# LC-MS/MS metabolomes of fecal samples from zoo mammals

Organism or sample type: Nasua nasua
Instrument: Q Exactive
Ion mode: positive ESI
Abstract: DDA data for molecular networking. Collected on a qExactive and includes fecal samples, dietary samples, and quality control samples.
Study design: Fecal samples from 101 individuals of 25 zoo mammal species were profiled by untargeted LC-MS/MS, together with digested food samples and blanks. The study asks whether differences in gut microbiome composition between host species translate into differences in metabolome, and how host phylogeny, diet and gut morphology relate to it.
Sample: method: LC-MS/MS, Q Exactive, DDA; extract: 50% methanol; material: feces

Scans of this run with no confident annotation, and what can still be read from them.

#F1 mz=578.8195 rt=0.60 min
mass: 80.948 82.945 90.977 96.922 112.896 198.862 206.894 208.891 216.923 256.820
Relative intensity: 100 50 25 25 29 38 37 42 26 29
Likely inorganic or metal-containing ion. Estimated probability 0.80.

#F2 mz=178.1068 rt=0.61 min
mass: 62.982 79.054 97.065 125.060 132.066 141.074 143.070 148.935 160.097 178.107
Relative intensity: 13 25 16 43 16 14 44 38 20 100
Precursor loses H2O to 160.097, H2O + NH3 to 143.070, C2H6O to 132.066. Likely formula C7H15NO4 ([M+H]+, ion C7H16NO4+). Estimated probability 0.72.
Ranked candidates for C7H15NO4 [M+H]+: Validamine, NC1CC(CO)C(O)C(O)C1O: 15%; none of these: 85%

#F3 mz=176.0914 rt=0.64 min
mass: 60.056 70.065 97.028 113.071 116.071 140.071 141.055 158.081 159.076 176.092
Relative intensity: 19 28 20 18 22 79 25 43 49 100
Precursor loses H2O to 158.081, H2O + NH3 to 141.055, 2 H2O to 140.071, C2H4O2 to 116.071. Fragments: 158.081 C7H12NO3+, 141.055 C7H9O3+, 140.071 C7H10NO2+, 116.071 C5H10NO2+, 97.028 C5H5O2+, 70.065 C4H8N+. Likely formula C7H13NO4 ([M+H]+, ion C7H14NO4+). Estimated probability 0.75.
Ranked candidates for C7H13NO4 [M+H]+: Calistegin B2, OC1C2CCC(O)(N2)C(O)C1O: 8%; 2-[(2S,4S,5S)-5-amino-4-hydroxyoxan-2-yl]acetic acid, NC1COC(CC(=O)O)CC1O: 4%; none of these: 88%

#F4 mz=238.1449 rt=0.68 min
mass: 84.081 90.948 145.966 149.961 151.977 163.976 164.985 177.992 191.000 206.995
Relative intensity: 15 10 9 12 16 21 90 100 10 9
By mass alone: 84.081 C5H10N+. Possible markers: 84.081 (lysine or pipecolate immonium).

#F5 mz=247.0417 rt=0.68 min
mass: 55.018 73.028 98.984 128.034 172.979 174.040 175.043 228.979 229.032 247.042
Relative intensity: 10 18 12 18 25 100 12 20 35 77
Precursor loses H2O to 229.032. Tentative composition C7H12NaO8+. This spectrum alone may not be enough to confirm it.

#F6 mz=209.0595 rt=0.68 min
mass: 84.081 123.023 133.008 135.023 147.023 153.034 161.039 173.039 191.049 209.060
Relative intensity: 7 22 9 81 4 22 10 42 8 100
Reads as calcium adduct ion (CaC8H13N2O2+). This scan alone may not settle the call. Estimated probability 0.69.

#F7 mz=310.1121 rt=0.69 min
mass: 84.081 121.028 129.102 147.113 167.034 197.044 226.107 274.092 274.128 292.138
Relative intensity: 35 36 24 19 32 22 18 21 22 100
Precursor loses 2 H2O to 274.092. Fragments: 197.044 C9H9O5+, 167.034 C8H7O4+, 121.028 C7H5O2+, 84.081 C5H10N+. The ion is C11H20NO9+. Estimated probability 1.00.

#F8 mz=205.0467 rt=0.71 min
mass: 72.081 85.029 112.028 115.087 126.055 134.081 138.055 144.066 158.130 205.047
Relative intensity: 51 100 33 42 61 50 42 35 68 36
The ion is C6H14KO5+. This ion alone may not settle the call.

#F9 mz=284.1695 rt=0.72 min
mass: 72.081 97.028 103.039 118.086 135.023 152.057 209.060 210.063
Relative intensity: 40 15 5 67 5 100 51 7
Tentative composition C11H26NO7+. This spectrum alone may not be enough to confirm it.

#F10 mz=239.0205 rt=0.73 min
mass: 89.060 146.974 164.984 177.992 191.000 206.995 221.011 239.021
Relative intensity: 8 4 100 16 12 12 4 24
Reads as iron adduct ion (FeC6H15O6+). Estimated probability 0.93.

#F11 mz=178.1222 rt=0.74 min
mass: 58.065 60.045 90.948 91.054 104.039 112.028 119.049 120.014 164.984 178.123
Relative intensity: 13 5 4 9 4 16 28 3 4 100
Precursor loses C3H9N to 119.049. Main product ions: 119.049 C8H7O+, 91.054 C7H7+, 60.045 C2H6NO+, 58.065 C3H8N+. Likely formula C11H15NO ([M+H]+, ion C11H16NO+). Estimated probability 0.81.

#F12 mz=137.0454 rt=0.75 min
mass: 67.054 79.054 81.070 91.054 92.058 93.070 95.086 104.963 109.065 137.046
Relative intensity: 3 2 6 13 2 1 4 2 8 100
The ion is C5H5N4O+.

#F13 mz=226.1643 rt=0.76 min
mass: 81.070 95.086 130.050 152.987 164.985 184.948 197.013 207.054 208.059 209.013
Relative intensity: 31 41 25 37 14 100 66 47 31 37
By mass alone: 95.086 C7H11+, 81.070 C6H9+.

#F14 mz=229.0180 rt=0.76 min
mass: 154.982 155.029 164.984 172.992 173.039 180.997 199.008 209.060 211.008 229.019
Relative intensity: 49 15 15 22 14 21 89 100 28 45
Precursor loses H2O to 211.008, CH2O to 199.008.

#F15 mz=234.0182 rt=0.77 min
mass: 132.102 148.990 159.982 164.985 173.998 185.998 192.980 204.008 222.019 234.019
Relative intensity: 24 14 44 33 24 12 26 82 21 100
Reads as iron adduct ion (FeC7H14O5+). Estimated probability 0.87.

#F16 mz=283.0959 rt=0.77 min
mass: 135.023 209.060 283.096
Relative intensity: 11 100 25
Ranked ion formulas (unconfirmed): C17H15O4+ 0.59.

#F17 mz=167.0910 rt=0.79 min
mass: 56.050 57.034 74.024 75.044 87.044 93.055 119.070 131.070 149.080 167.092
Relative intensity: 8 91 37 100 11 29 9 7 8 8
Likely Diglycerol, OCC(O)COCC(O)CO (C6H14O5, [M+H]+). Class: Glycerolipids. Estimated probability 0.75.
Ranked candidates for C6H14O5 [M+H]+: Diglycerol, OCC(O)COCC(O)CO: 75%; none of these: 25%

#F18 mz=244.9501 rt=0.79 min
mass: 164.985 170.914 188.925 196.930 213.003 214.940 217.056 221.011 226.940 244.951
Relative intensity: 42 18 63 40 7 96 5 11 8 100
Likely inorganic or metal-containing ion. Estimated probability 0.80.

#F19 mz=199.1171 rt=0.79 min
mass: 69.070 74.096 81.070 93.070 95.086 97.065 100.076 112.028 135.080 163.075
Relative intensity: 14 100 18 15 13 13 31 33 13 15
The ion is C7H19O6+. This ion alone may not settle the call. Much of the strong signal is not assigned to this ion.

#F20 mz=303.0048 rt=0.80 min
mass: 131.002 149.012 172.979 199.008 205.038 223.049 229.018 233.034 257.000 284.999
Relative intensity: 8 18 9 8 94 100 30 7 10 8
Precursor loses CH2O2 to 257.000, SO3 to 223.049.

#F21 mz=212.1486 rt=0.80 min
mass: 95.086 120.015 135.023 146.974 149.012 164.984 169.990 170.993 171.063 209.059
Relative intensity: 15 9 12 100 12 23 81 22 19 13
Tentative composition C8H22NO5+. This ion alone may not settle the call. Much of the strong signal is not assigned to this ion.

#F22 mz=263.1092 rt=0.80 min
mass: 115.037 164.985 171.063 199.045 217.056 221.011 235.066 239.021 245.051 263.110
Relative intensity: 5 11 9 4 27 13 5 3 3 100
The ion is C9H20NaO7+. This scan alone may not settle the call.

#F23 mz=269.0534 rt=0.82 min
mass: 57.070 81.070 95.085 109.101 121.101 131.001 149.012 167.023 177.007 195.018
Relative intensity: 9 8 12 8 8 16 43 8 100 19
Likely metal adduct ion. This scan alone may not settle the call. Estimated probability 0.75.

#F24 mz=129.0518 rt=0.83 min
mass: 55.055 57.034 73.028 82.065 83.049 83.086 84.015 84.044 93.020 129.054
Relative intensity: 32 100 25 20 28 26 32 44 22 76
By mass alone: 84.044 C4H6NO+, 73.028 C3H5O2+, 57.034 C3H5O+. Possible markers: 84.044 (glutamate or glutamine fragment).

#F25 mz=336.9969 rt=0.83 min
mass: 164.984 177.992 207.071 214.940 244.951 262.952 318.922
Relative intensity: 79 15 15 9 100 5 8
Likely inorganic or metal-containing ion. Estimated probability 0.80.

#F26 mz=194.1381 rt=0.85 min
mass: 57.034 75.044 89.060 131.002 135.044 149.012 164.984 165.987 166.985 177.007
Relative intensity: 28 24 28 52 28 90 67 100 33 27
Tentative composition C8H20NO4+. Much of the strong signal is not assigned to this ion.

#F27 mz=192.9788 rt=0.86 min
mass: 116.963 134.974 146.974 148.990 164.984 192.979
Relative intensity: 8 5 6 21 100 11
Likely inorganic or metal-containing ion. Estimated probability 0.80.

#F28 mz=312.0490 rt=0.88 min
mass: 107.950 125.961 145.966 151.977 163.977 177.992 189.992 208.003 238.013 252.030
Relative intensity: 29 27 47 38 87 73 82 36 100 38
Reads as iron adduct ion (FeC9H20O8+). Estimated probability 0.84.

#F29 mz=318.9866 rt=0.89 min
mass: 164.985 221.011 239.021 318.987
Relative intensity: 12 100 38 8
Precursor loses HPO3 to 239.021, H3PO4 to 221.011. Ranked ion formulas (unconfirmed): C11H9Cl2N2O5+ 0.10; C9H9N2O7P2+ 0.09.

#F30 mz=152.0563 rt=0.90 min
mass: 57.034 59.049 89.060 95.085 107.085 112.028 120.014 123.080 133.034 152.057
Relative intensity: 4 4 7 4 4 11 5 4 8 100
Tentative composition C5H6N5O+. This scan alone may not settle the call.
